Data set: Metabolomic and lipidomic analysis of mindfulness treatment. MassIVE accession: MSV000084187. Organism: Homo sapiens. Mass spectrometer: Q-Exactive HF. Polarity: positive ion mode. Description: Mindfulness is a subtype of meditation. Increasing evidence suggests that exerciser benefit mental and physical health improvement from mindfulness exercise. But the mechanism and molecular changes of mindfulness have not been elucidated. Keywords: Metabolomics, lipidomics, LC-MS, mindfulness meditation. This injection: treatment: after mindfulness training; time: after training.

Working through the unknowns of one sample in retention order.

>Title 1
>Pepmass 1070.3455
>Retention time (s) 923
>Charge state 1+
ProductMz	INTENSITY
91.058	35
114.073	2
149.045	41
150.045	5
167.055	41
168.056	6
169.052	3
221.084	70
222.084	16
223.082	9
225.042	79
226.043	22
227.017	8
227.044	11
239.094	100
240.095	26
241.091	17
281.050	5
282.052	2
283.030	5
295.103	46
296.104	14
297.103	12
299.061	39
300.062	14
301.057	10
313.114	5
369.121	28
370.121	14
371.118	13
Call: Likely siloxane background ion.

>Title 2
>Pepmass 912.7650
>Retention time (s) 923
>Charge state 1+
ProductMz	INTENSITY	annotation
67.055	32	C5H7+
69.070	23	C5H9+
71.086	15	C5H11+
74.097	15
79.055	15	C6H7+
80.942	4
81.070	48	C6H9+
83.086	26	C6H11+
85.102	7	C6H13+
86.097	15
91.054	16	C7H7+
93.070	22	C7H9+
95.086	44	C7H11+
97.101	7	C7H13+
105.070	12	C8H9+
107.086	14	C8H11+
109.101	25	C8H13+
119.086	5	C9H11+
121.101	15	C9H13+
123.117	8	C9H15+
133.101	4
135.117	8	C10H15+
147.116	4
184.073	26	C9H12O4+•
225.093	4
433.159	4
575.497	6
577.519	100	C37H69O4+
599.499	14
601.520	44	C39H69O4+
603.533	68	C39H71O4+
613.480	8
615.494	4
625.509	6
639.497	5	C41H67O5+
897.386	4
Call: Ion formula probably C57H102NO7+.

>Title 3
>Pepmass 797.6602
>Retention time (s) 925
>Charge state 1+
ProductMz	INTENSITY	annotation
57.070	6	C4H9+
65.940	1
67.031	1
67.055	8	C5H7+
69.070	7	C5H9+
71.086	4	C5H11+
79.055	2	C6H7+
81.070	12	C6H9+
83.086	6	C6H11+
85.101	3	C6H13+
92.032	1
93.070	2	C7H9+
95.086	12	C7H11+
97.101	2	C7H13+
109.101	6	C8H13+
121.101	2	C9H13+
123.117	2	C9H15+
184.073	2	C9H12O4+•
237.223	1
493.428	2	C31H57O4+
521.460	1
614.896	1
797.661	100	precursor
Call: Likely formula C49H90O6 ([M+Na]+, ion C49H90NaO6+).

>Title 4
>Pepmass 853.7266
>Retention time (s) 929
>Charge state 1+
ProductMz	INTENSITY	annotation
67.055	36	C5H7+
69.070	24	C5H9+
71.086	6	C5H11+
79.055	17	C6H7+
81.070	52	C6H9+
83.086	24	C6H11+
91.055	9	C7H7+
93.070	27	C7H9+
95.086	47	C7H11+
97.101	12	C7H13+
105.070	10	C8H9+
107.086	17	C8H11+
109.101	22	C8H13+
119.086	11	C9H11+
121.101	27	C9H13+
123.117	12	C9H15+
131.085	8	C10H11+
133.101	10	C10H13+
135.117	21	C10H15+
137.132	6	C10H17+
145.101	8	C11H13+
147.117	7	C11H15+
149.132	12	C11H17+
159.117	6	C12H15+
161.132	7	C12H17+
163.148	7	C12H19+
261.221	15	C18H29O+
311.258	8	C19H35O3+
525.466	7
543.474	6	C34H64NaO3+
571.471	9
573.487	10
575.501	9	C35H68NaO4+
599.501	23
835.713	6	C53H96NaO5+ (loss of H2O)
853.726	100	precursor
Call: Likely formula C53H98O6 ([M+Na]+, ion C53H98NaO6+).

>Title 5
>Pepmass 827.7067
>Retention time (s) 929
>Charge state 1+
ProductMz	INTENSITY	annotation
67.055	31	C5H7+
69.070	28	C5H9+
71.086	21	C5H11+
79.055	12	C6H7+
81.070	55	C6H9+
83.086	16	C6H11+
85.102	14	C6H13+
91.055	9	C7H7+
93.070	26	C7H9+
95.086	53	C7H11+
97.101	13	C7H13+
105.070	12	C8H9+
107.086	18	C8H11+
109.101	24	C8H13+
119.085	11	C9H11+
121.101	20	C9H13+
123.117	14	C9H15+
131.085	10	C10H11+
133.101	12	C10H13+
135.117	18	C10H15+
137.132	7	C10H17+
145.101	8	C11H13+
147.116	7	C11H15+
149.132	11	C11H17+
159.117	7	C12H15+
175.148	8	C13H19+
261.220	23	C18H29O+
285.242	11	C17H33O3+
525.467	10	C36H61O2+
543.473	7
545.457	7	C35H61O4+
547.476	8
549.487	14	C35H65O4+
599.502	33	C39H67O4+
809.700	8	C53H93O5+ (loss of H2O)
827.709	100	precursor
Call: Ion formula probably C53H95O6+.

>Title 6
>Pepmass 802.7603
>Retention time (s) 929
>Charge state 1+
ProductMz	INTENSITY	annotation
57.071	4
67.055	5	C5H7+
69.070	3
70.065	2
71.086	3
79.054	3
81.070	5	C6H9+
82.066	9	C5H8N+
83.086	2
86.097	3
93.070	3
95.086	4	C7H11+
117.077	2
144.980	2
145.052	2
184.073	27	C9H12O4+•
191.013	2
219.174	9	C15H23O+
220.178	5
236.236	9
262.252	9
264.268	100	C18H34N+
280.263	4
376.435	2
492.996	3
502.495	16
506.804	2
520.505	10
784.754	20	C52H98NO3+ (loss of H2O)
Call: Tentatively CCCCCCCCC=CCCCCCCCC(=O)OCC(NC(=O)CCCCCCCCCCCCCCC)C(O)C=CCCCCCCCCCCCCC or a related isomer (C52H99NO4, [M+H]+).
Ranked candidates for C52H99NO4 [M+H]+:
0.23 CCCCCCCCC=CCCCCCCCC(=O)OCC(NC(=O)CCCCCCCCCCCCCCC)C(O)C=CCCCCCCCCCCCCC
0.77 other

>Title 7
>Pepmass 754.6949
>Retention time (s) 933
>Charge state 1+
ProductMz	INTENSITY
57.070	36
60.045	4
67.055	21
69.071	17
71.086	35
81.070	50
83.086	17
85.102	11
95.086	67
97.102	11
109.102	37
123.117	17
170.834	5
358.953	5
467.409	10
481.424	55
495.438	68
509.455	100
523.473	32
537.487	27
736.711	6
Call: By mass alone: 123.117 C9H15+, 109.102 C8H13+, 97.102 C7H13+, 95.086 C7H11+, 85.102 C6H13+, 83.086 C6H11+, 81.070 C6H9+, 71.086 C5H11+, 69.071 C5H9+, 67.055 C5H7+, 57.070 C4H9+. Formula: undetermined. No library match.

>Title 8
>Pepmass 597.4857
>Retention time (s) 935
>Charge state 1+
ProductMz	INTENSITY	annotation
55.055	7	C4H7+
67.055	41	C5H7+
69.070	10	C5H9+
79.055	24	C6H7+
81.070	47	C6H9+
83.086	7	C6H11+
91.055	15	C7H7+
93.070	32	C7H9+
95.050	3	C6H7O+
95.086	37	C7H11+
97.065	2	C6H9O+
97.101	3	C7H13+
105.070	9	C8H9+
107.086	18	C8H11+
109.101	15	C8H13+
117.070	3	C9H9+
119.085	8	C9H11+
121.101	15	C9H13+
123.117	6	C9H15+
131.085	4	C10H11+
133.101	8	C10H13+
135.117	9	C10H15+
145.101	4	C11H13+
147.116	5	C11H15+
149.132	5	C11H17+
159.117	3	C12H15+
161.132	5	C12H17+
163.148	4	C12H19+
173.132	3	C13H17+
175.148	3	C13H19+
243.210	2
261.221	4	C18H29O+
263.236	3	C18H31O+
317.246	3	C21H33O2+
337.272	6
597.486	100	precursor
Call: Ion formula probably C39H65O4+.

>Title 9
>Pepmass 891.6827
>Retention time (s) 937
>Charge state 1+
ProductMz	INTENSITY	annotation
67.055	68	C5H7+
69.070	35	C5H9+
79.055	13	C6H7+
81.070	95	C6H9+
82.073	9
83.086	18	C6H11+
87.044	41	C4H7O2+
91.055	10	C7H7+
93.070	17	C7H9+
94.073	9
95.086	68	C7H11+
96.089	15
97.101	15	C7H13+
107.085	11	C8H11+
109.101	48	C8H13+
121.101	31	C9H13+
123.117	13	C9H15+
135.117	9	C10H15+
136.122	8
345.271	7
456.256	9
578.519	15	C39H71K+•
579.519	14
588.510	14	C38H68O4+•
589.502	12
601.518	50	C39H69O4+
602.522	100
610.485	10
611.486	15
Call: Ion formula probably C55H96KO6+. Another ion of the same compound would help confirm this.

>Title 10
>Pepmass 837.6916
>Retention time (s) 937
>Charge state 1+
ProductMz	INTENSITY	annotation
58.083	1
67.055	9	C5H7+
69.070	7	C5H9+
71.086	2	C5H11+
79.055	2	C6H7+
81.070	13	C6H9+
83.086	4	C6H11+
85.101	2	C6H13+
95.086	12	C7H11+
97.101	2	C7H13+
107.085	2	C8H11+
109.101	6	C8H13+
121.101	4	C9H13+
123.117	2	C9H15+
133.101	1	C10H13+
135.116	5	C10H15+
149.132	1	C11H17+
161.132	1	C12H17+
202.168	1
503.053	1
535.468	5	C32H64NaO4+
557.455	4
559.476	1
573.485	2	C35H66NaO4+
583.469	2	C36H64NaO4+
758.938	1
837.692	100	precursor
Call: Ion formula probably C52H94NaO6+.

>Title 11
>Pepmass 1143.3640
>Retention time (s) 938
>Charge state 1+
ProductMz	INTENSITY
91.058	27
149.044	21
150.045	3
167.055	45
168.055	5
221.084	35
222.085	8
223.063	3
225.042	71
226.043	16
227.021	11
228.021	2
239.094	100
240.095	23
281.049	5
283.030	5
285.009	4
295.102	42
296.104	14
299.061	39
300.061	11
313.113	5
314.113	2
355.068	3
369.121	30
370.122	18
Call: Likely siloxane background ion.

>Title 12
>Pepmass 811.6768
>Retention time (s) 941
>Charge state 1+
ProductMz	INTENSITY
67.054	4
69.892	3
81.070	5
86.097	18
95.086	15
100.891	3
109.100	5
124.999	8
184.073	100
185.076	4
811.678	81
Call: By mass alone: 95.086 C7H11+, 86.097 C5H12N+. Formula: undetermined. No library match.

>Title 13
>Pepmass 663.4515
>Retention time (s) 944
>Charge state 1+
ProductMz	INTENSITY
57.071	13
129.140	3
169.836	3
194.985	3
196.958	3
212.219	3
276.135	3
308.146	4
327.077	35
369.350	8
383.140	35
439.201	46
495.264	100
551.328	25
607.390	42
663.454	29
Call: Mass differences fit C4H8 to 607.390. By mass alone: 57.071 C4H9+. Formula: undetermined. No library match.

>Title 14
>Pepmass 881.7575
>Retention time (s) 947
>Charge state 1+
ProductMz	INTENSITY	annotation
67.055	33	C5H7+
69.070	20	C5H9+
79.055	15	C6H7+
81.070	45	C6H9+
83.086	19	C6H11+
91.055	7	C7H7+
93.070	24	C7H9+
95.086	45	C7H11+
97.101	12	C7H13+
105.070	8	C8H9+
107.086	16	C8H11+
109.101	23	C8H13+
111.117	4	C8H15+
119.085	11	C9H11+
121.101	18	C9H13+
123.117	8	C9H15+
131.085	6	C10H11+
133.101	8	C10H13+
135.116	15	C10H15+
145.101	7	C11H13+
147.116	6	C11H15+
149.132	10	C11H17+
159.117	4	C12H15+
161.132	5	C12H17+
163.148	6	C12H19+
173.133	4	C13H17+
175.148	5	C13H19+
261.221	7	C18H29O+
339.289	8	C21H39O3+
525.465	7
543.475	5
599.502	30	C39H67O4+
601.518	12	C39H69O4+
603.532	5
863.753	4	C57H99O5+ (loss of H2O)
881.755	100	precursor
Call: Ion formula probably C57H101O6+.

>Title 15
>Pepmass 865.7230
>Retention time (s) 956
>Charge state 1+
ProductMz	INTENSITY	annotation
67.055	7	C5H7+
69.070	5	C5H9+
71.086	3	C5H11+
79.055	2	C6H7+
81.070	10	C6H9+
83.086	5	C6H11+
85.102	2	C6H13+
93.070	3	C7H9+
95.086	10	C7H11+
97.101	3	C7H13+
107.086	2	C8H11+
109.101	5	C8H13+
111.117	1	C8H15+
121.101	3	C9H13+
123.117	2	C9H15+
135.117	3	C10H15+
137.132	2	C10H17+
149.132	1	C11H17+
561.488	3
563.501	4	C34H68NaO4+
575.501	1
578.523	1
583.467	3
585.484	3	C36H66NaO4+
587.504	2	C38H67O4+
597.483	2
601.518	2
609.484	2	C38H66NaO4+
623.502	2	C39H68NaO4+
865.723	100	precursor
Call: Likely formula C54H98O6 ([M+Na]+, ion C54H98NaO6+).

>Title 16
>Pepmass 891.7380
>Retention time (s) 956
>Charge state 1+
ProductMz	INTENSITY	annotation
67.055	8	C5H7+
69.070	5	C5H9+
71.086	2	C5H11+
79.055	2	C6H7+
81.070	12	C6H9+
83.086	5	C6H11+
85.101	1	C6H13+
91.054	1	C7H7+
93.070	4	C7H9+
95.086	12	C7H11+
97.101	3	C7H13+
105.070	1	C8H9+
107.086	2	C8H11+
109.101	4	C8H13+
111.117	1	C8H15+
121.101	4	C9H13+
123.116	3	C9H15+
133.101	1	C10H13+
135.116	3	C10H15+
137.132	1	C10H17+
149.133	1	C11H17+
163.147	1	C12H19+
251.236	1	C17H31O+
263.235	1	C16H32NaO+
264.270	1
265.252	1	C18H33O+
580.537	2
587.503	3
589.519	5
601.518	4
604.537	1
609.486	4
611.498	5
621.482	1
623.498	3
891.738	100	precursor
Call: Likely formula C56H100O6 ([M+Na]+, ion C56H100NaO6+).
